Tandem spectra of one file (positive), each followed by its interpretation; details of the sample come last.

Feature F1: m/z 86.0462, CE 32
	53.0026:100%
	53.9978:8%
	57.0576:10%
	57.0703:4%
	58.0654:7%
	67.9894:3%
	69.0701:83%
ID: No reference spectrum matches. No formula scored well. The spectrum may be mixed. tR 116 s.

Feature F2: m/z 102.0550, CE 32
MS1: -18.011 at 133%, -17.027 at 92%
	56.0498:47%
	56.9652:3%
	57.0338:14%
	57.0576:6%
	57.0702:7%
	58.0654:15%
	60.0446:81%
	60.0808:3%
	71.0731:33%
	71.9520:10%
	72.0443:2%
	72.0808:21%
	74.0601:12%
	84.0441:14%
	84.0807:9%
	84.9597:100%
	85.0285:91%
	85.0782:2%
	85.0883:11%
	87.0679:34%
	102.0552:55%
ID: Composition C4H8NO2+; not identified further. (p = 1.00). tR 116 s.
Peaks: 56.0498: C3H6N+ (CH2O2 lost); 57.0338: C3H5O+ (CH3NO lost); 58.0654: C3H8N+ (CO2 lost); 60.0446: C2H6NO+ (C2H2O lost); 74.0601: C3H8NO+ (CO lost); 84.0441: C4H6NO+ (H2O lost); 85.0285: C4H5O2+ (NH3 lost); 102.0552: C4H8NO2+ precursor

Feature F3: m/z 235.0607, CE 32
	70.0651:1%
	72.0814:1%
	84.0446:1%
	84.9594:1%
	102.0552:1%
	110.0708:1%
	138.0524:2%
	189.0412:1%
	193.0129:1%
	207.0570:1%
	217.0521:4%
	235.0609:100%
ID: Reads as iron adduct ion (FeC6H17N3O3+). This scan alone may not settle the call. (p = 0.80). tR 116 s.

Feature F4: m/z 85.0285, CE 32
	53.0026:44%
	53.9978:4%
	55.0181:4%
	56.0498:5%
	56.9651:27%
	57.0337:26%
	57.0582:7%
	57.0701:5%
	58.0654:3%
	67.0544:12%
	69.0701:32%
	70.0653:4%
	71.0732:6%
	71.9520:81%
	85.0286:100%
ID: Composition C4H5O2+; not identified further. Another ion of the same compound would help confirm this. The spectrum may be mixed. tR 117 s.

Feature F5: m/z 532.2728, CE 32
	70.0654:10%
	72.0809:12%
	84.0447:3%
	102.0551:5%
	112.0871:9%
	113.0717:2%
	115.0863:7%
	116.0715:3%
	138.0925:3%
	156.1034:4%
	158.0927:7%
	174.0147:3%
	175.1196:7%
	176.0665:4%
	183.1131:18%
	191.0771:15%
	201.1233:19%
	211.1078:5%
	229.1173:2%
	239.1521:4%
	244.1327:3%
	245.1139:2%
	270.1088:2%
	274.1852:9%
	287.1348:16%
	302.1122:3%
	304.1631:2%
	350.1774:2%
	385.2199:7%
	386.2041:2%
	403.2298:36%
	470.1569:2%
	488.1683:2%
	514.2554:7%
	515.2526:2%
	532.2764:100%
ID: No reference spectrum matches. No formula scored well. Mass differences fit C5H7NO3 to 403.2298. Small ions: 158.0927 C6H12N3O2+, 115.0863 C5H11N2O+, 112.0871 C5H10N3+, 102.0551 C4H8NO2+, 84.0447 C4H6NO+, 72.0809 C4H10N+, 70.0654 C4H8N+. Possible markers: 70.0654 (proline immonium). tR 117 s.

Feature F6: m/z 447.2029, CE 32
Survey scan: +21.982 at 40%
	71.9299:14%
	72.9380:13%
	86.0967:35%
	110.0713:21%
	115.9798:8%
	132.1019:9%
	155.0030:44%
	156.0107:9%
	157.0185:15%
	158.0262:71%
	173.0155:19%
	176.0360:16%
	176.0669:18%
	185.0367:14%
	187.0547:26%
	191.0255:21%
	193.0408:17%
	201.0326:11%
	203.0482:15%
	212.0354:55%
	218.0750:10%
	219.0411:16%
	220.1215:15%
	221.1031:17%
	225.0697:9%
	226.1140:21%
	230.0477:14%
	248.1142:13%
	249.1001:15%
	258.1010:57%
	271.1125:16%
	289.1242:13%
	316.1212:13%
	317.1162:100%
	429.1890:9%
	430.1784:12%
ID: Reads as iron adduct ion (FeC18H37N3O6+). (p = 0.61). tR 117 s.

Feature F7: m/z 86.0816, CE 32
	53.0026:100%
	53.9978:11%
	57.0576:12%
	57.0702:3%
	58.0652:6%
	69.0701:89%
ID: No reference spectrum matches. No formula scored well. The spectrum may be mixed. tR 118 s.

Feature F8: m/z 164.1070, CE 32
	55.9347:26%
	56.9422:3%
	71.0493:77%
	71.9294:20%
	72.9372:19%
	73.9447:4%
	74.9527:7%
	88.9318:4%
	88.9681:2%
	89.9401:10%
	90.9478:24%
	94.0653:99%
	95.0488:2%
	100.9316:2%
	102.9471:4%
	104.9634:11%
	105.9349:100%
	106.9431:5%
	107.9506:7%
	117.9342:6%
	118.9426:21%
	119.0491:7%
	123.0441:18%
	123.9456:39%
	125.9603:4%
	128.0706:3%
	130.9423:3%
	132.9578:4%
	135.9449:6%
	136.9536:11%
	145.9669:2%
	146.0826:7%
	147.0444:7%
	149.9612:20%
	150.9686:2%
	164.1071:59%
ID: Likely formula C10H13NO ([M+H]+, ion C10H14NO+). Some main peaks are unassigned, so the spectrum may be mixed. The spectrum may be mixed. tR 118 s.

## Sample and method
Species: Homo sapiens
Mass spectrometer: Thermo Q Exactive HF-X Orbitrap
Birth outcome: Live birth
Clinical group: low semen quality
Material: seminal plasma
This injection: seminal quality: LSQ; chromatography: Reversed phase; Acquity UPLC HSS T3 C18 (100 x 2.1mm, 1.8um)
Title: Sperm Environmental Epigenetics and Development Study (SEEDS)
